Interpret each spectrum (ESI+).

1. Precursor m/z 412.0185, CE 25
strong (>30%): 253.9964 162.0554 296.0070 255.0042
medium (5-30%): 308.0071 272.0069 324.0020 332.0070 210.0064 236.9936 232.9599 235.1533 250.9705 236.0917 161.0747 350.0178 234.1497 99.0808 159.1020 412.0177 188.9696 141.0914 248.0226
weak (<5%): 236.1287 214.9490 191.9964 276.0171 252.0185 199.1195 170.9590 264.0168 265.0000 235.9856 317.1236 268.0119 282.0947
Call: Small ions: 159.1020 C8H15O3+, 141.0914 C8H13O2+, 99.0808 C6H11O+. Formula candidates: C12H14NO13S+ (score 0.26, explains 81%).

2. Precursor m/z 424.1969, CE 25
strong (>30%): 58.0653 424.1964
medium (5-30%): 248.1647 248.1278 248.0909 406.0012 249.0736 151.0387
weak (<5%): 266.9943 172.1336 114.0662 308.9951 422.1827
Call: Tentative composition C21H30NO8+. (p = 0.69).
Peak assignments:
m/z 424.1964 precursor
m/z 248.1647 C15H22NO2+
m/z 248.1278 C14H18NO3+
m/z 151.0387 C8H7O3+
m/z 58.0653 C3H8N+

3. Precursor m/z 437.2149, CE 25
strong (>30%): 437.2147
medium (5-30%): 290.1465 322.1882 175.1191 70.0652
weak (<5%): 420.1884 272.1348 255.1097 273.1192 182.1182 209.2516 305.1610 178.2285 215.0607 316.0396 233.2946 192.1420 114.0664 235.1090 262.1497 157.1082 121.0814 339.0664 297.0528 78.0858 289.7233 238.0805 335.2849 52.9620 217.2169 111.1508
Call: Likely formula C19H28N6O6 ([M+H]+, ion C19H29N6O6+). (p = 0.84).
Peak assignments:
m/z 437.2147 precursor
m/z 420.1884 C19H26N5O6+
m/z 322.1882 C15H24N5O3+
m/z 305.1610 C15H21N4O3+
m/z 290.1465 C10H20N5O5+
m/z 273.1192 C10H17N4O5+
m/z 272.1348 C10H18N5O4+
m/z 255.1097 C10H15N4O4+
m/z 235.1090 C12H15N2O3+
m/z 182.1182 C10H16NO2+
m/z 175.1191 C6H15N4O2+
m/z 157.1082 C6H13N4O+
m/z 114.0664 C4H8N3O+
m/z 70.0652 C4H8N+
Chance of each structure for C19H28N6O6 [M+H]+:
phenylalanylaspartylarginine, NC(N)=NCCCC(NC(=O)C(CC(=O)O)NC(=O)C(N)Cc1ccccc1)C(=O)O 0.32
Asp-Phe-Arg, NC(N)=NCCCC(NC(=O)C(Cc1ccccc1)NC(=O)C(N)CC(=O)O)C(=O)O 0.16
Asp-Arg-Phe, NC(N)=NCCCC(NC(=O)C(N)CC(=O)O)C(=O)NC(Cc1ccccc1)C(=O)O 0.10
Phe-Arg-Asp, NC(N)=NCCCC(NC(=O)C(N)Cc1ccccc1)C(=O)NC(CC(=O)O)C(=O)O 0.05
Arg-Asp-Phe, NC(N)=NCCCC(N)C(=O)NC(CC(=O)O)C(=O)NC(Cc1ccccc1)C(=O)O 0.03
something else 0.34

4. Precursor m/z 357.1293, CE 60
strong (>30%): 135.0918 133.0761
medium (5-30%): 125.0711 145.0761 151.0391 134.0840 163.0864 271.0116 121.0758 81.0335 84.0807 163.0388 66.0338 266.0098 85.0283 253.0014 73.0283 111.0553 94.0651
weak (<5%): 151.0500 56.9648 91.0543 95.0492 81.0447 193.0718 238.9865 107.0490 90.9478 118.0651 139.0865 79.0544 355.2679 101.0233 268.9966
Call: Likely formula C15H20N2O8 ([M+H]+, ion C15H21N2O8+). (p = 0.82).
Peak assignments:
m/z 163.0864 C9H11N2O+
m/z 163.0388 C9H7O3+
m/z 151.0500 C7H7N2O2+
m/z 151.0391 C8H7O3+
m/z 145.0761 C9H9N2+
m/z 135.0918 C8H11N2+
m/z 134.0840 C8H10N2+•
m/z 133.0761 C8H9N2+
m/z 125.0711 C6H9N2O+
m/z 121.0758 C7H9N2+
m/z 111.0553 C5H7N2O+
m/z 95.0492 C6H7O+
m/z 94.0651 C6H8N+
m/z 91.0543 C7H7+
m/z 85.0283 C4H5O2+
m/z 84.0807 C5H10N+
m/z 81.0447 C4H5N2+
m/z 81.0335 C5H5O+
m/z 73.0283 C3H5O2+
m/z 66.0338 C4H4N+

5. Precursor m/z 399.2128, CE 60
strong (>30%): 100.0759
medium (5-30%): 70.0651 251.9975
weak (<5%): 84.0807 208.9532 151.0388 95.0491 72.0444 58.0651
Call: Small ions: 100.0759 C5H10NO+, 70.0651 C4H8N+. Formula candidates: C19H31N2O7+ (score 0.41, explains 61%).

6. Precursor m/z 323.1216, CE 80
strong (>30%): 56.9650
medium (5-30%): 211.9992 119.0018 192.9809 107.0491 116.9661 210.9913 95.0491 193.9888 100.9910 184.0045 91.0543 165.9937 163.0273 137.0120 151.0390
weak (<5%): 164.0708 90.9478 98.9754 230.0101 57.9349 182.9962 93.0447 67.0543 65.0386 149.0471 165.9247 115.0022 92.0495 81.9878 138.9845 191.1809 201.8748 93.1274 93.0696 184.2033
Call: Ion formula C13H20N2NaO6+; adduct and structure open. A better scan would help confirm this. Some main peaks are unassigned, so the spectrum may be mixed.

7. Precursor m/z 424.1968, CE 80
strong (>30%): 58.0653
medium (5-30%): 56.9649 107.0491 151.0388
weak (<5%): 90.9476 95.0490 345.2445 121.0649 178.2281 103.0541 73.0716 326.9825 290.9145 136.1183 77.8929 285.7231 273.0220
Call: Tentative composition C21H30NO8+. (p = 0.68).
Peak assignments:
m/z 151.0388 C8H7O3+
m/z 107.0491 C7H7O+
m/z 95.0490 C6H7O+
m/z 58.0653 C3H8N+
Chance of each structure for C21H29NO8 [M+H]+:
CC(=O)C(=Cc1ccc(OC2OC(CO)C(O)C(O)C2O)cc1)C(=O)CCN(C)C 0.17
something else 0.83

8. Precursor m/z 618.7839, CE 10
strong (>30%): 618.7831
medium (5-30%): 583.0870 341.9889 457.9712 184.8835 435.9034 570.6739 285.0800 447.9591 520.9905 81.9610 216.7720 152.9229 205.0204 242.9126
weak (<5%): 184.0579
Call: Reads as inorganic or metal-containing ion. (p = 0.65).

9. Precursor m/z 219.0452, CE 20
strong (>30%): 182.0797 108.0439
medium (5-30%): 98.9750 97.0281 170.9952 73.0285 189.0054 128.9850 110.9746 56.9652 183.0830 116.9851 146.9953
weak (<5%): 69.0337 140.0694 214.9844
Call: Small ions: 73.0285 C3H5O2+.

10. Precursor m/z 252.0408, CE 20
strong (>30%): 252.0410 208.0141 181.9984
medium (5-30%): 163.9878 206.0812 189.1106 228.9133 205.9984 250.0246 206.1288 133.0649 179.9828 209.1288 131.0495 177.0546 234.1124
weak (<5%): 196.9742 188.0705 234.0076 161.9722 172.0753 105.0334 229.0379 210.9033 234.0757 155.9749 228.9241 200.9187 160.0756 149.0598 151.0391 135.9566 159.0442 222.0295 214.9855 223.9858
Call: Mass differences fit C2H6O to 205.9984. Small ions: 105.0334 C7H5O+.

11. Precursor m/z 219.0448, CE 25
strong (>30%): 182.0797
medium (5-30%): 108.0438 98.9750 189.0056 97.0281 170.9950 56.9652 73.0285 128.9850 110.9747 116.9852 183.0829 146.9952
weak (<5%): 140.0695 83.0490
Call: Small ions: 97.0281 C5H5O2+, 73.0285 C3H5O2+.

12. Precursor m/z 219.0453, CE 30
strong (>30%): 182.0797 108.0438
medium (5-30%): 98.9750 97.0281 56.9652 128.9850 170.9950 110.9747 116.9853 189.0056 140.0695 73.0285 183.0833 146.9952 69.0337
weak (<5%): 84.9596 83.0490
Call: Small ions: 73.0285 C3H5O2+, 69.0337 C4H5O+.

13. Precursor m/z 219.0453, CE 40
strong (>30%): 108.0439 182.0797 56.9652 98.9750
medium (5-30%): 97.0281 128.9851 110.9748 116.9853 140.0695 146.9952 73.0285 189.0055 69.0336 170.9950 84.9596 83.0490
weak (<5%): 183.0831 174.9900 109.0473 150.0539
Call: Small ions: 73.0285 C3H5O2+, 69.0336 C4H5O+.

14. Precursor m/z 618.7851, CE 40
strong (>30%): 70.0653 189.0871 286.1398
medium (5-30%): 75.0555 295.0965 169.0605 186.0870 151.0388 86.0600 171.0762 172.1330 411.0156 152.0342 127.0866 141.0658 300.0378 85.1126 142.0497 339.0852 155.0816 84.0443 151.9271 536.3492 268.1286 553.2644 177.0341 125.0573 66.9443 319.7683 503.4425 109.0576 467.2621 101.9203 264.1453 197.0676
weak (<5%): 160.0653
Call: Small ions: 172.1330 C9H18NO2+, 171.0762 C7H11N2O3+, 155.0816 C7H11N2O2+, 152.0342 C7H6NO3+, 151.0388 C8H7O3+, 142.0497 C6H8NO3+, 141.0658 C6H9N2O2+, 127.0866 C6H11N2O+, 86.0600 C4H8NO+, 84.0443 C4H6NO+, 75.0555 C2H7N2O+, 70.0653 C4H8N+. Commonly read as 70.0653 (proline immonium), though other structures fit.

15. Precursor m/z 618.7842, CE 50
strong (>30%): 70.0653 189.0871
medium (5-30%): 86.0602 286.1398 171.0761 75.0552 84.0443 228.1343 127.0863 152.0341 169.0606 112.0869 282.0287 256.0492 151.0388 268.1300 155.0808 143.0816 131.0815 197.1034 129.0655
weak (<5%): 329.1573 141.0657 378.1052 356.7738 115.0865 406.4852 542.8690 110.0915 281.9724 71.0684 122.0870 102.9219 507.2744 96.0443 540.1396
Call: Small ions: 169.0606 C7H9N2O3+, 152.0341 C7H6NO3+, 151.0388 C8H7O3+, 143.0816 C6H11N2O2+, 131.0815 C5H11N2O2+, 112.0869 C5H10N3+, 86.0602 C4H8NO+, 84.0443 C4H6NO+, 75.0552 C2H7N2O+, 70.0653 C4H8N+. Commonly read as 70.0653 (proline immonium), though other structures fit.

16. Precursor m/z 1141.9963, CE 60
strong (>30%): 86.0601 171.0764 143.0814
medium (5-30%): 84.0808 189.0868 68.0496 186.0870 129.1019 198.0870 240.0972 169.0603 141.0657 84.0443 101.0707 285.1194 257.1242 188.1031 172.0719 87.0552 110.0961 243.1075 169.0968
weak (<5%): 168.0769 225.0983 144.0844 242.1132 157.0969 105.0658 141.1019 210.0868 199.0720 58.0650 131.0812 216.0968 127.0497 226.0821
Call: Small ions: 172.0719 C6H10N3O3+, 171.0764 C7H11N2O3+, 143.0814 C6H11N2O2+, 141.0657 C6H9N2O2+, 101.0707 C4H9N2O+, 87.0552 C3H7N2O+, 86.0601 C4H8NO+, 84.0808 C5H10N+, 84.0443 C4H6NO+, 68.0496 C4H6N+. Commonly read as 84.0808 (lysine or pipecolate immonium), though other structures fit.

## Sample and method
Species named by the depositors: Homo sapiens
Data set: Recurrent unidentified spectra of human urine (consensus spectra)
